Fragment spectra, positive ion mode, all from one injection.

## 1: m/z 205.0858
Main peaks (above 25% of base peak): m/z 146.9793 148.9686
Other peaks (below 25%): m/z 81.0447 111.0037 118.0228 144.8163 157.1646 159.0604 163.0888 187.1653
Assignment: Ion formula probably C12H13O3+. A better scan would help confirm this. Much of the strong signal is not assigned to this ion. Observed at 1.5 min.

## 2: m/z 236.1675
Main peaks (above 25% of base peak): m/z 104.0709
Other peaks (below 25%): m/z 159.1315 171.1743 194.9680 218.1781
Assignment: Small ions: 104.0709 C4H10NO2+. Formula candidates: C11H26NO2S+ (56% of fragment height). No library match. Observed at 1.7 min.

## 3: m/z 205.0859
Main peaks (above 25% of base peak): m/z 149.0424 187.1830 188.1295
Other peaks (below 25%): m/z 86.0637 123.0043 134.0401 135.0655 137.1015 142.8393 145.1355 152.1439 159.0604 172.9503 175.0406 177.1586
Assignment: Ion formula probably C12H13O3+. A better scan would help confirm this. Much of the strong signal is not assigned to this ion. Observed at 2.2 min.

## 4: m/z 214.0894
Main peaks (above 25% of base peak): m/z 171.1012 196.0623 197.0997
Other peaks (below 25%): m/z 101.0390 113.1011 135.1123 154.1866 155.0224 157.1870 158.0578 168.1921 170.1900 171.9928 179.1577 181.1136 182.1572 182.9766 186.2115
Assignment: Ion formula probably C10H16NO2S+. A better scan would help confirm this. Much of the strong signal is not assigned to this ion. Observed at 2.2 min.

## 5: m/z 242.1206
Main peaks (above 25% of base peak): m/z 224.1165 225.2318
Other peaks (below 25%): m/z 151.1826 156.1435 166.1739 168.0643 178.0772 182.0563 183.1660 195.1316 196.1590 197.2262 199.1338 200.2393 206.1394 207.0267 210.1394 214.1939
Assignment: Ion formula probably C12H20NO2S+. A better scan would help confirm this. Much of the strong signal is not assigned to this ion. Observed at 2.3 min.

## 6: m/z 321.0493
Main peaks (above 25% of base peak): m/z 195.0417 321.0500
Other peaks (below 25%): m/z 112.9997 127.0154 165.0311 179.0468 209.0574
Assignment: Formula candidates: C15H8F3N2O3+ (100% of fragment height); C8H19O9P2+ (100% of fragment height). If right, neutral C15H7F3N2O3, [M+H]+. If C15H8F3N2O3+: fragment formulas: 195.0417 C11H6F3+, 165.0311 C7H5N2O3+, 127.0154 C4H3N2O3+. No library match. Observed at 2.3 min.

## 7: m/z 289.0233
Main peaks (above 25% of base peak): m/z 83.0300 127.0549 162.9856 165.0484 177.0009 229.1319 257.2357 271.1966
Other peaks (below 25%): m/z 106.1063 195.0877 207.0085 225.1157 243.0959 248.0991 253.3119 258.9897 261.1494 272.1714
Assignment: The ion is C7H15O8P2+. A better scan would help confirm this. Much of the strong signal is not assigned to this ion. Observed at 2.3 min.

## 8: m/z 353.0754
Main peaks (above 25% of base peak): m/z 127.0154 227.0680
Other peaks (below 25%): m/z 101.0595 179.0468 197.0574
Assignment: C9H23O10P2+; most likely C9H22O10P2 as [M+H]+. No structure assigned. (p = 0.83). Observed at 2.3 min.
Structure candidates for C9H22O10P2 [M+H]+, most likely first: COP(=O)(OC)OCC(CO)(CO)COP(=O)(OC)OC (in silico), p=18%; none of these, p=82%
Peaks: 127.0154 C2H8O4P+; 179.0468 C6H12O4P+; 197.0574 C6H14O5P+; 227.0680 C7H16O6P+

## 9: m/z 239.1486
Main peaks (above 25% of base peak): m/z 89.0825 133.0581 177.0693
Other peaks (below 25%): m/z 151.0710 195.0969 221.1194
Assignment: Ion formula probably C10H23O6+. A better scan would help confirm this. Much of the strong signal is not assigned to this ion. Observed at 2.4 min.

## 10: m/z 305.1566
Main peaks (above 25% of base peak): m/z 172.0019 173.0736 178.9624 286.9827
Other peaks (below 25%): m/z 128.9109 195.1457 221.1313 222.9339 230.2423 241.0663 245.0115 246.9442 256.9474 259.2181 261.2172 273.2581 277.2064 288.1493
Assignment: The ion is C12H26NaO7+. Another ion of the same compound would help confirm this. Observed at 2.4 min.

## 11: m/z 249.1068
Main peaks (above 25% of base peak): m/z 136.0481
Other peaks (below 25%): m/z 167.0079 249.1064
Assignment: Ion formula probably C8H14N6NaO2+. A better scan would help confirm this. (p = 0.87). Observed at 2.5 min.
Peaks: 136.0481 C4H7N3NaO+; 249.1064 precursor

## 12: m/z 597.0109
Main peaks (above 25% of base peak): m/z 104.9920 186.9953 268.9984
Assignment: Reads as salt cluster ion (C14H21O14Na8+). (p = 0.94). Observed at 2.5 min.

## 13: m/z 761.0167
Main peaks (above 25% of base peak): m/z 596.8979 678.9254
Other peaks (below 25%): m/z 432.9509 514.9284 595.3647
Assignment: Reads as salt cluster ion (C18H27O18Na10+). A better scan would help confirm this. (p = 0.84). Observed at 2.5 min.

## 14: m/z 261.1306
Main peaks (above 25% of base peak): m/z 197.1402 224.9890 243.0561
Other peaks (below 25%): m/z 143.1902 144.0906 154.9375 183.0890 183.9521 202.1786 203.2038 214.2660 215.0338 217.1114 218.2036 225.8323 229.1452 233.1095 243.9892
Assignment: The ion is C10H22NaO6+. Another ion of the same compound would help confirm this. Much of the strong signal is not assigned to this ion. Observed at 2.6 min.

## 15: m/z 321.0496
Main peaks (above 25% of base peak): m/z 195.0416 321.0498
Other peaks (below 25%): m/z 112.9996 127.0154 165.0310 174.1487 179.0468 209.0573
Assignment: Formula candidates: C8H19O9P2+ (92% of fragment height). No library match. Observed at 2.6 min.

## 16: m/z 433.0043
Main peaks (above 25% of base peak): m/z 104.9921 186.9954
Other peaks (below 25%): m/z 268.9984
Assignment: Reads as salt cluster ion (C10H15O10Na6+). (p = 0.87). Observed at 2.7 min.

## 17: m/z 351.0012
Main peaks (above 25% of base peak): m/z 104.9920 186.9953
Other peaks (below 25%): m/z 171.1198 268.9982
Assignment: Reads as salt cluster ion (C8H12O8Na5+). (p = 0.97). Observed at 2.7 min.

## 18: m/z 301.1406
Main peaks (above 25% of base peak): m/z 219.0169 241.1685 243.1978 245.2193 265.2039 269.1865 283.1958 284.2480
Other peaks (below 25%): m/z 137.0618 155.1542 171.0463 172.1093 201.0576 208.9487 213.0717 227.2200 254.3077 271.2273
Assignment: The ion is C16H22NaO4+. A better scan would help confirm this. Observed at 2.7 min.

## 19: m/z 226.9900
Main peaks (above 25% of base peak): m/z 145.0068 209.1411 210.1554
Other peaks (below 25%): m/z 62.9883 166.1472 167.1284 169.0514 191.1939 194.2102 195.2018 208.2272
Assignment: Reads as salt cluster ion (C4H7O5Na4+). A better scan would help confirm this. (p = 0.94). Observed at 2.8 min.

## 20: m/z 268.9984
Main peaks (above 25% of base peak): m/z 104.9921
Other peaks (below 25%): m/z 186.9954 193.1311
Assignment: Reads as salt cluster ion (C6H9O6Na4+). A better scan would help confirm this. (p = 0.95). Observed at 2.8 min.

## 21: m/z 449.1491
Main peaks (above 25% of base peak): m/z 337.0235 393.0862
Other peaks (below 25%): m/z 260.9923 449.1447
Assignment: Neutral losses: C4H8 to 393.0862. Formula candidates: C20H25N4O6S+ (94% of fragment height). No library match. Observed at 2.8 min.

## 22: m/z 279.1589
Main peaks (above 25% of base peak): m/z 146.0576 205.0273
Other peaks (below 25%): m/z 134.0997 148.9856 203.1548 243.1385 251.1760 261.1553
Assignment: C16H23O4+; most likely C16H22O4 as [M+H]+. No structure assigned. A better scan would help confirm this. (p = 0.92). Observed at 2.9 min.
Structure candidates for C16H22O4 [M+H]+, most likely first: Dibutyl phthalate, CCCCOC(=O)c1ccccc1C(=O)OCCCC, p=26%; Octyl hydrogen phthalate, CCCCCCCCOC(=O)c1ccccc1C(=O)O, p=3%; none of these, p=71%

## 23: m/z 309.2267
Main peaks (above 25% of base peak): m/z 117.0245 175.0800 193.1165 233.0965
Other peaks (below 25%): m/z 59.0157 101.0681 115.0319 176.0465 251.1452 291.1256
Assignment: The ion is C15H33O6+. A better scan would help confirm this. Much of the strong signal is not assigned to this ion. Observed at 3.0 min.

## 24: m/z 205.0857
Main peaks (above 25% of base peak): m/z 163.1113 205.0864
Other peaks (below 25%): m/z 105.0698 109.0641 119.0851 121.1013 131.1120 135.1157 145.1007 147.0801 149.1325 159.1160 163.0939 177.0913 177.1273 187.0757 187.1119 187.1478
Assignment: Ion formula probably C12H13O3+. A better scan would help confirm this. Observed at 3.1 min.

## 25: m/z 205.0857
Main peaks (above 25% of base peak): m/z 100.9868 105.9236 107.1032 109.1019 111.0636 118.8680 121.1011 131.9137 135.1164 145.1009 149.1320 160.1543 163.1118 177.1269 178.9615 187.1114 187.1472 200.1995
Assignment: Ion formula probably C12H13O3+. A better scan would help confirm this. Observed at 3.6 min.

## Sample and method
Sample origin: Homo sapiens
Instrument: LTQ Velos ETD
Preparation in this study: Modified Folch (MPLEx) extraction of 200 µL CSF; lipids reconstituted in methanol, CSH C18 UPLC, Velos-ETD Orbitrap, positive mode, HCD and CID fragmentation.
Method: lipidomics LC-MS/MS positive mode
Clinical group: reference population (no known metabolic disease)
Material: cerebrospinal fluid
Title: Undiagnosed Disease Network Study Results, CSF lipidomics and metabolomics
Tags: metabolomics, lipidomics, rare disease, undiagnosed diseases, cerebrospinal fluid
